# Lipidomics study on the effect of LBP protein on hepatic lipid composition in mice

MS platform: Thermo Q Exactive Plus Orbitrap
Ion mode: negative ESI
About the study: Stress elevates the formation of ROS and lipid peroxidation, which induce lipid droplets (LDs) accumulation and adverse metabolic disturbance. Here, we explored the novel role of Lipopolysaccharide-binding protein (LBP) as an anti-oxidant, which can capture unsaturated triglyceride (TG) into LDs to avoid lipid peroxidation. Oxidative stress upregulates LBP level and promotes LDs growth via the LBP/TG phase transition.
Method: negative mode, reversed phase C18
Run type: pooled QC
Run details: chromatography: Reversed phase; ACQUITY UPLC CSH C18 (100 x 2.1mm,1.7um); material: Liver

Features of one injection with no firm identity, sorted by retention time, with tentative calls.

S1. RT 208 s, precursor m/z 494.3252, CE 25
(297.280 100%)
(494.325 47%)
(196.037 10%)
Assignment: Likely the lipid LPE 19:0 (C24H50NO7P, [M-H]-).
Peak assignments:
494.325 = precursor
297.280 = C19H37O2-
196.037 = C5H11NO5P-

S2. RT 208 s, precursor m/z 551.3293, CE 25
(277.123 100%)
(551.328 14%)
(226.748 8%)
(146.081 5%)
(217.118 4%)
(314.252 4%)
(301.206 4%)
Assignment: C27H52ClN2O5S-; most likely C27H52N2O5S as [M+Cl]-. No structure assigned.
Peak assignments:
551.328 = precursor
314.252 = C18H36NOS-
Ranked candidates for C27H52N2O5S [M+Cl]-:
CCCCCCCCCCCCCCCC(=O)SCCNC(=O)CCNC(=O)C(O)C(C)(C)CO (in silico) 21%
other 79%

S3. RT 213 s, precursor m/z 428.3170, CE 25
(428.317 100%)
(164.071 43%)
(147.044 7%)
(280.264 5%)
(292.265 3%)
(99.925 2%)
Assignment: A weak lead: FA 18:1 amide of phenylalanine, C27H43NO3, [M-H]-.
Peak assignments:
428.317 = precursor
292.265 = C19H34NO-
280.264 = C18H34NO-
164.071 = C9H10NO2-
147.044 = C9H7O2-

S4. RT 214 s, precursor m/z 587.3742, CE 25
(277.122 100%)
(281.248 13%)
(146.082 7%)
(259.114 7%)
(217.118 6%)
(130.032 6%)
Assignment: Ion formula probably C30H55N2O7S-.
Peak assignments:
281.248 = C18H33O2-
146.082 = C6H12NO3-

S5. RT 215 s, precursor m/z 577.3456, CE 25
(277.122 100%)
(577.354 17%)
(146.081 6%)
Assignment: C29H54ClN2O5S-; most likely C29H54N2O5S as [M+Cl]-. No structure assigned. This ion alone may not settle the call.

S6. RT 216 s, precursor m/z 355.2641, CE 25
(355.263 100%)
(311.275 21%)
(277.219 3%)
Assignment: C24H35O2-; most likely C24H36O2 as [M-H]-. No structure assigned. This scan alone may not settle the call.
Peak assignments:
355.263 = precursor
311.275 = C23H35-

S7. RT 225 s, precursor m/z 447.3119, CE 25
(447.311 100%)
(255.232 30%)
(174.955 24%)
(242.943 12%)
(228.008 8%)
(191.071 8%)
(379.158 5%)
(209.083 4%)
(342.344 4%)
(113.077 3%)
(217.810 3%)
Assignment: Ion formula probably C27H43O5-.

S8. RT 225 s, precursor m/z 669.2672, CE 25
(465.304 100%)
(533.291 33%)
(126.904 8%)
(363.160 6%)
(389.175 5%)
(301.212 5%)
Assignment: Formula candidates: C34H41N2O12- (75% of fragment height).

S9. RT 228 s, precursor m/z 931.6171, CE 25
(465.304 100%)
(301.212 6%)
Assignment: Ion formula probably C54H91O8S2-. This ion alone may not settle the call.
Peak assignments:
465.304 = C27H45O4S-

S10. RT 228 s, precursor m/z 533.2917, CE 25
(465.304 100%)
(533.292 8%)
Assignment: C28H46NaO6S-; most likely C27H46O4S as [M-H+HCOONa]-. No structure assigned. This ion alone may not settle the call.
Peak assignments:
533.292 = precursor
465.304 = C27H45O4S-

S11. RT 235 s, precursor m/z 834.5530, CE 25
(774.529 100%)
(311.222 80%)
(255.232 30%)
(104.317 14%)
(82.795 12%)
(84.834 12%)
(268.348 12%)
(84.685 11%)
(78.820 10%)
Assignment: Likely the lipid PC 34:2;O2 (C42H80NO10P, [M+HCOO]-). This scan alone may not settle the call.
Peak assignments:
774.529 = C41H77NO10P-
311.222 = C18H31O4-
255.232 = C16H31O2-

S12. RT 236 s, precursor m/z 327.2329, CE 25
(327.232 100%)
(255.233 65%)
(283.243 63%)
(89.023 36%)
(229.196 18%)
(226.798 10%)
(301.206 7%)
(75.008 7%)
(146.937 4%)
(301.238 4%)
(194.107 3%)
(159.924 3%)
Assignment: The ion is C22H31O2-. Possibly formed in the source.

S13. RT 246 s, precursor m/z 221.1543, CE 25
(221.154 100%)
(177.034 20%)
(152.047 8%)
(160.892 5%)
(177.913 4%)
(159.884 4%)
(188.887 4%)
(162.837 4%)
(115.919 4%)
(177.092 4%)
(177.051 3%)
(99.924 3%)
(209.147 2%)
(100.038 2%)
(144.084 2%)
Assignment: The ion is C14H21O2-. Possibly formed in the source.

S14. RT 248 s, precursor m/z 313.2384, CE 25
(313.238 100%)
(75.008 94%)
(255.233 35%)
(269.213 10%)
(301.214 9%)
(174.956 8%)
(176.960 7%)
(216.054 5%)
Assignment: C18H33O4-; most likely C18H34O4 as [M-H]-. No structure assigned.

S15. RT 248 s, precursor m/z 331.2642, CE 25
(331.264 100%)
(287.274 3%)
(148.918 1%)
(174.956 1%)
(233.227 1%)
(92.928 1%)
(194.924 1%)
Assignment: C22H35O2-; most likely C22H36O2 as [M-H]-. No structure assigned. Class: Fatty Acyls.
Peak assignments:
331.264 = precursor
287.274 = C21H35-
233.227 = C17H29-

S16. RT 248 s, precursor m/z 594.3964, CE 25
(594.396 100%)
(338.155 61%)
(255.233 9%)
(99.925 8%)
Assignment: Formula candidates: C40H52NO3- (71% of fragment height).

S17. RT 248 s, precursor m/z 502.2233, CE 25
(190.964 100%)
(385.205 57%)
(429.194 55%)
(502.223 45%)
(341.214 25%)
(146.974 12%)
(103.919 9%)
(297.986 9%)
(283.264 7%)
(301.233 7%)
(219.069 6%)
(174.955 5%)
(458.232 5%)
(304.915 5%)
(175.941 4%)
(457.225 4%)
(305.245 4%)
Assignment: Formula candidates: C22H36N3O8S- (78% of fragment height).

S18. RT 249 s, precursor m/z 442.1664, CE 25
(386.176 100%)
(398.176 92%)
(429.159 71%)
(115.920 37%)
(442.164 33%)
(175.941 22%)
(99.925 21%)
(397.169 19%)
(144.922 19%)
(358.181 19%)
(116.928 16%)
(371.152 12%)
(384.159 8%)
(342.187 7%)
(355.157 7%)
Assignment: Reads as iron adduct ion (FeC17H37NO6Cl-).

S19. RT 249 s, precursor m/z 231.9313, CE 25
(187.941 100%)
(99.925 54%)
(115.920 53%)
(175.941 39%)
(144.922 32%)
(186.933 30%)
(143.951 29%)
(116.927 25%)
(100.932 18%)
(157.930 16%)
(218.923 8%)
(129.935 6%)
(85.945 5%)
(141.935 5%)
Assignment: Reads as inorganic or metal-containing ion.

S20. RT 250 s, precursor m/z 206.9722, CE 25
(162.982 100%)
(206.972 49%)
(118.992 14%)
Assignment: Reads as inorganic or metal-containing ion. This scan alone may not settle the call.

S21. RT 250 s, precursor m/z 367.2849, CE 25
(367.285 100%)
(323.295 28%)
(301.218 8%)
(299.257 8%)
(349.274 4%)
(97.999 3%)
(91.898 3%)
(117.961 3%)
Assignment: A weak lead: FA 22:2;O2, C22H40O4, [M-H]-.
Peak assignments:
367.285 = precursor
349.274 = C22H37O3-
323.295 = C21H39O2-

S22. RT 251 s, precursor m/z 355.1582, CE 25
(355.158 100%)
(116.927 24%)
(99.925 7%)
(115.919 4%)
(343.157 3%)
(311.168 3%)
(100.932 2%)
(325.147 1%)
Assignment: Reads as iron adduct ion (FeC17H31O4-).

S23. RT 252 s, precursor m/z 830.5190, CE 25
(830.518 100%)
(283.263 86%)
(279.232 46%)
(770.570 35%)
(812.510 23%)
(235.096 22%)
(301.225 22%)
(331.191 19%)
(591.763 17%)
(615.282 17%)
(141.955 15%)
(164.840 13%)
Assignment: Likely the lipid PS 35:3 (C41H74NO10P, [M+CH3COO]-).
Peak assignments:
830.518 = precursor
812.510 = C43H75NO11P-
615.282 = C29H46NO11P-•
331.191 = C20H27O4-
283.263 = C18H35O2-
279.232 = C18H31O2-

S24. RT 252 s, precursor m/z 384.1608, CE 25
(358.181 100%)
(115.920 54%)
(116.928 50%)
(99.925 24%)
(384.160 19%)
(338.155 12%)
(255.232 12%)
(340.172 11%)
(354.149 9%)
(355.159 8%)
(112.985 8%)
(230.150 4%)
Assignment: Reads as iron adduct ion (FeC18H32O5-).

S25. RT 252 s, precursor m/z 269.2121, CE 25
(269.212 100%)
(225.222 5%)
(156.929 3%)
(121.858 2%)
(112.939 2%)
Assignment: Ion formula probably C16H29O3-.
